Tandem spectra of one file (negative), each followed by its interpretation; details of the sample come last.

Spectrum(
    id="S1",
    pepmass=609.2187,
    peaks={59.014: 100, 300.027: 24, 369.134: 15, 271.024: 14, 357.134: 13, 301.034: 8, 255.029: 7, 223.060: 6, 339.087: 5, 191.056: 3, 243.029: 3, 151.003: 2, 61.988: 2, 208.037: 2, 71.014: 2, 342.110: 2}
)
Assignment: Ion formula probably C29H37O14-. Collision energy 27.5.
Peak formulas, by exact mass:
  59.014: C2H3O2-
  223.060: C11H11O5-
  300.027: C15H8O7-•
  339.087: C19H15O6-
  357.134: C20H21O6-
  369.134: C21H21O6-

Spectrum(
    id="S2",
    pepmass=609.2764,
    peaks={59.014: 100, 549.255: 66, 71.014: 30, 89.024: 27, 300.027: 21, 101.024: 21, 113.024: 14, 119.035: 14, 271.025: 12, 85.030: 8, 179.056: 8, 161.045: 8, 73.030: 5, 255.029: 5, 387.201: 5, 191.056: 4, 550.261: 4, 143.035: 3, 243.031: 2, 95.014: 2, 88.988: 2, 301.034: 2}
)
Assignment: C27H45O15-; most likely C25H42O13 as [M+CH3COO]-. No structure assigned. Collision energy 27.5.
Peak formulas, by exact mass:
  59.014: C2H3O2-
  71.014: C3H3O2-
  73.030: C3H5O2-
  85.030: C4H5O2-
  89.024: C3H5O3-
  101.024: C4H5O3-
  113.024: C5H5O3-
  119.035: C4H7O4-
  161.045: C6H9O5-
  179.056: C6H11O6-
  191.056: C7H11O6-
  300.027: C15H8O7-•
  549.255: C25H41O13-

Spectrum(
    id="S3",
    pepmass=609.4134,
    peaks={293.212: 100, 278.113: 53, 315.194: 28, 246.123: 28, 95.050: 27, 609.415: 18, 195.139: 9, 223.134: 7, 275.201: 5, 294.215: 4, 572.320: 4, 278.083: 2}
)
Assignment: Fragments with one fitting formula: 95.050 C6H7O-. Collision energy 27.5.

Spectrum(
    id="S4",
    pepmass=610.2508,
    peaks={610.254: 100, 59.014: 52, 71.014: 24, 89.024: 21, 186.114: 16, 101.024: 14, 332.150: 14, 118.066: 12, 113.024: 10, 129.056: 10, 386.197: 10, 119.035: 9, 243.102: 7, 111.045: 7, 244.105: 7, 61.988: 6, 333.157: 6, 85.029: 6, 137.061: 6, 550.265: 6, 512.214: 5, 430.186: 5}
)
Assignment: Formula candidates: C29H40NO13- 0.88. If C29H40NO13-: peaks explained: 512.214 C24H34NO11-, 386.197 C22H28NO5-, 333.157 C15H25O8-, 332.150 C18H22NO5-, 243.102 C15H15O3-, 186.114 C9H16NO3-, 137.061 C8H9O2-, 129.056 C6H9O3-, 119.035 C4H7O4-, 118.066 C8H8N-, 113.024 C5H5O3-, 111.045 C6H7O2-, 101.024 C4H5O3-, 89.024 C3H5O3-, 85.029 C4H5O2-, 71.014 C3H3O2-, 59.014 C2H3O2-. Collision energy 27.5.

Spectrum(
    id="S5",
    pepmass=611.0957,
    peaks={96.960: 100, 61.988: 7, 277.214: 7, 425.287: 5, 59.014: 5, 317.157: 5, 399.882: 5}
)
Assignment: Reads as inorganic or metal-containing ion. Collision energy 27.5.

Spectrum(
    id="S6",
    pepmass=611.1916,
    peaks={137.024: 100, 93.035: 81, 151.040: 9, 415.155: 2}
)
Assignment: Formula candidates: C35H31O10- 0.69. Top candidate: [M-H]- of C35H32O10. If C35H31O10-: fragment formulas: 151.040 C8H7O3-, 137.024 C7H5O3-, 93.035 C6H5O-. Collision energy 27.5.

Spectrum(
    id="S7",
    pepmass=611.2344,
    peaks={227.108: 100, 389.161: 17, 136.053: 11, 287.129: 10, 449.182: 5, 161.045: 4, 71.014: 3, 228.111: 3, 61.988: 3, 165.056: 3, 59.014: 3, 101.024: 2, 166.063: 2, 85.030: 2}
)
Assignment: C29H39O14-; most likely C27H36O12 as [M+CH3COO]-. No structure assigned. Collision energy 27.5.
Peak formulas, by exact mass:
  136.053: C8H8O2-•
  161.045: C6H9O5-
  227.108: C15H15O2-
  287.129: C17H19O4-
  389.161: C21H25O7-
  449.182: C23H29O9-
Chance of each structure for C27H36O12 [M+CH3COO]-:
  Cc1c(OC2OC(CO)C(O)C(O)C2O)cc(CCc2ccccc2)cc1OC1OC(CO)C(O)C(O)C1O (in silico): 0.18
  CC(C)(c1ccc(OC2OC(CO)C(O)C(O)C2O)cc1)c1ccc(OC2OC(CO)C(O)C(O)C2O)cc1: 0.09
  C=C(C)c1ccc(C)c2c(OC3OC(CO)C(O)C(O)C3O)c(OC3OC(CO)C(O)C(O)C3O)c(C)cc12: 0.05
  Cc1c(OC2OC(CO)C(O)C(O)C2O)ccc(CCc2ccccc2)c1OC1OC(CO)C(O)C(O)C1O: 0.04
  none of these: 0.64

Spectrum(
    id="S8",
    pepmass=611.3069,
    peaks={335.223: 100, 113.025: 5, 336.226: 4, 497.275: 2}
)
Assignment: Ion formula probably C31H47O12-. Collision energy 27.5.
Peak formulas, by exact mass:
  113.025: C5H5O3-
  335.223: C20H31O4-

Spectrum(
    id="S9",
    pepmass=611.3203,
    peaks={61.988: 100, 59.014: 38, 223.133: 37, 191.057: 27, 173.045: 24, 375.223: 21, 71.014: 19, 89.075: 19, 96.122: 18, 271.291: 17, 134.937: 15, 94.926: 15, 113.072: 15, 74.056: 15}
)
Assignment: Fragments with one fitting formula: 113.072 C5H9N2O-, 71.014 C3H3O2-, 59.014 C2H3O2-. Collision energy 27.5.

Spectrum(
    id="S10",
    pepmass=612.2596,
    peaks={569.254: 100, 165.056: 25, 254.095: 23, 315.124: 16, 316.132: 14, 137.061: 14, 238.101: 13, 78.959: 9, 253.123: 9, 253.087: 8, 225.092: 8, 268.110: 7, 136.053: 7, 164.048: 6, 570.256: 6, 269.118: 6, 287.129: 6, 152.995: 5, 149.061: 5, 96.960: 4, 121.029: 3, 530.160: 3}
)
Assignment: Formula candidates: C29H43NO11P- 0.17. Losses from the precursor: HNCO to 569.254. Collision energy 27.5.

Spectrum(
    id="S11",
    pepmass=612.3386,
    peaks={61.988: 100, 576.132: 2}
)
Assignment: Ion formula probably C31H50NO11-. Collision energy 27.5.

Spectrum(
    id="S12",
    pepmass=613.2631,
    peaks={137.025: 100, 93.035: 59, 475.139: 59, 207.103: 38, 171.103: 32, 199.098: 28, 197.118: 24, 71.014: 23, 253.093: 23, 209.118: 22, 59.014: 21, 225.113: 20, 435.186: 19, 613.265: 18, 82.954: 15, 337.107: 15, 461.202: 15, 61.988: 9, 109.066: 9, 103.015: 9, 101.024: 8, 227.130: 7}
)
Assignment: Fragments with one fitting formula: 171.103 C9H15O3-, 109.066 C7H9O-, 101.024 C4H5O3-, 93.035 C6H5O-, 71.014 C3H3O2-, 59.014 C2H3O2-. Collision energy 27.5.

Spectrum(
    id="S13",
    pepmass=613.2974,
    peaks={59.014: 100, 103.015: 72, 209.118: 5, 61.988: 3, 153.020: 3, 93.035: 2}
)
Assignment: Formula candidates: C29H45N2O12- 0.52. Top candidate: [M-H]- of C29H46N2O12. If C29H45N2O12-: main product ions: 209.118 C12H17O3-, 103.015 C2H3N2O3-, 59.014 C2H3O2-. Collision energy 27.5.

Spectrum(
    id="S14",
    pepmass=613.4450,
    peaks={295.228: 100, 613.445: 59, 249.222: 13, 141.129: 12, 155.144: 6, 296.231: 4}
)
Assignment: Formula candidates: C33H61N2O8- 0.10. Fragments with one fitting formula: 155.144 C10H19O-, 141.129 C9H17O-. Collision energy 27.5.

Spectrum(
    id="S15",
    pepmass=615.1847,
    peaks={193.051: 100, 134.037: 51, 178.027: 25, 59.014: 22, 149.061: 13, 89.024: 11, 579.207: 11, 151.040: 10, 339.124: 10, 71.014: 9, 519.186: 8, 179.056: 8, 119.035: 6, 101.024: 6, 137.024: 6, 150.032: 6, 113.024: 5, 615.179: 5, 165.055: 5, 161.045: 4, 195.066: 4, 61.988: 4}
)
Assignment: Ion formula probably C28H36ClO13-. Collision energy 27.5.
Peak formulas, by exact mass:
  59.014: C2H3O2-
  71.014: C3H3O2-
  89.024: C3H5O3-
  101.024: C4H5O3-
  113.024: C5H5O3-
  119.035: C4H7O4-
  134.037: C8H6O2-•
  137.024: C7H5O3-
  149.061: C9H9O2-
  151.040: C8H7O3-
  161.045: C6H9O5-
  165.055: C9H9O3-
  178.027: C9H6O4-•
  179.056: C6H11O6-
  193.051: C10H9O4-
  339.124: C20H19O5-
  519.186: C26H31O11-
  579.207: C28H35O13-
  615.179: C28H36ClO13- precursor

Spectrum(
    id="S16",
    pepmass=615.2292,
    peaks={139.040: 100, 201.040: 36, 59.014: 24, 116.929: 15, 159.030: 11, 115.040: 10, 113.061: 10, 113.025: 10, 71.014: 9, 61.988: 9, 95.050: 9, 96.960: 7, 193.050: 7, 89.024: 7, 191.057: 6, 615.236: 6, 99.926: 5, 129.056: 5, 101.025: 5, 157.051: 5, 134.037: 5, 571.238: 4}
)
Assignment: C28H39O15-; most likely C28H40O15 as [M-H]-. No structure assigned. Collision energy 27.5.
Peak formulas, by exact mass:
  59.014: C2H3O2-
  71.014: C3H3O2-
  89.024: C3H5O3-
  95.050: C6H7O-
  101.025: C4H5O3-
  113.025: C5H5O3-
  113.061: C6H9O2-
  115.040: C5H7O3-
  129.056: C6H9O3-
  139.040: C7H7O3-
  157.051: C7H9O4-
  159.030: C6H7O5-
  191.057: C7H11O6-
  193.050: C10H9O4-
  201.040: C8H9O6-
  571.238: C27H39O13-
  615.236: C28H39O15- precursor

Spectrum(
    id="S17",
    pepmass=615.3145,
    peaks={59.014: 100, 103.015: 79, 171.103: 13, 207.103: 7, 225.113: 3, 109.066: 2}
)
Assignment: Formula candidates: C29H47N2O12- 0.21. Fragments with one fitting formula: 171.103 C9H15O3-, 59.014 C2H3O2-. Collision energy 27.5.

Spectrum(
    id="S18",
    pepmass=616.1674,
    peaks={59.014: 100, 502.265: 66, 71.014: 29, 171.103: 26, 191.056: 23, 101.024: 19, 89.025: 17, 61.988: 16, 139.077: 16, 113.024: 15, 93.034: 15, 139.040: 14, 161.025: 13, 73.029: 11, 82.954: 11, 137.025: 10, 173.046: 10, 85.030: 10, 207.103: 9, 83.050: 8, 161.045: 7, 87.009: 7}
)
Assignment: Fragments with one fitting formula: 173.046 C7H9O5-, 171.103 C9H15O3-, 139.040 C7H7O3-, 113.024 C5H5O3-, 101.024 C4H5O3-, 93.034 C6H5O-, 89.025 C3H5O3-, 87.009 C3H3O3-, 85.030 C4H5O2-, 83.050 C5H7O-, 73.029 C3H5O2-, 71.014 C3H3O2-, 59.014 C2H3O2-. Collision energy 27.5.

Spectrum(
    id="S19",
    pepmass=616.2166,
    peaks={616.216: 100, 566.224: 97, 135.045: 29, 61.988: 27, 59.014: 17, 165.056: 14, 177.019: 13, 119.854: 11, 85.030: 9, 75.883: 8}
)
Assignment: Formula candidates: C27H39NO13P- 0.67. If C27H39NO13P-: fragments: 177.019 C9H5O4-, 165.056 C9H9O3-, 135.045 C8H7O2-, 85.030 C4H5O2-, 59.014 C2H3O2-. Collision energy 27.5.

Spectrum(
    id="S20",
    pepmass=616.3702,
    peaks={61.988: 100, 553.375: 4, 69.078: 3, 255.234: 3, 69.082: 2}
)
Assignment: Formula candidates: C31H54NO11- 0.85. Collision energy 27.5.

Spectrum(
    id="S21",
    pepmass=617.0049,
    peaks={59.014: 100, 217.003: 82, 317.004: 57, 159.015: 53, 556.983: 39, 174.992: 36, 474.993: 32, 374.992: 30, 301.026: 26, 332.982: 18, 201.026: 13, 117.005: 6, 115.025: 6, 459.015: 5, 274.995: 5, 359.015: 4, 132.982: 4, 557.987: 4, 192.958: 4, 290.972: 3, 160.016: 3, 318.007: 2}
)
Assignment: Losses from the precursor: C2H4O2 to 556.983. Fragments with one fitting formula: 59.014 C2H3O2-. Collision energy 27.5.

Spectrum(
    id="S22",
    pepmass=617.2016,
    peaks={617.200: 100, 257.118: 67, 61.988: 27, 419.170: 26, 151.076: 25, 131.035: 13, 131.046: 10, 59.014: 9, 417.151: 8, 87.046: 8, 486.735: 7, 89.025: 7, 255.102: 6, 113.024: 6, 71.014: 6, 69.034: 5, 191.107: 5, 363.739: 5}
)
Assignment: Fragments with one fitting formula: 131.035 C5H7O4-, 113.024 C5H5O3-, 89.025 C3H5O3-, 87.046 C4H7O2-, 71.014 C3H3O2-, 69.034 C4H5O-, 59.014 C2H3O2-. Collision energy 27.5.

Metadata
Study organism: Stemona japonica
MS platform: Q Exactive
Data set: Reference metabolome of Stemona japonica, several tissues, redundant spectra removed
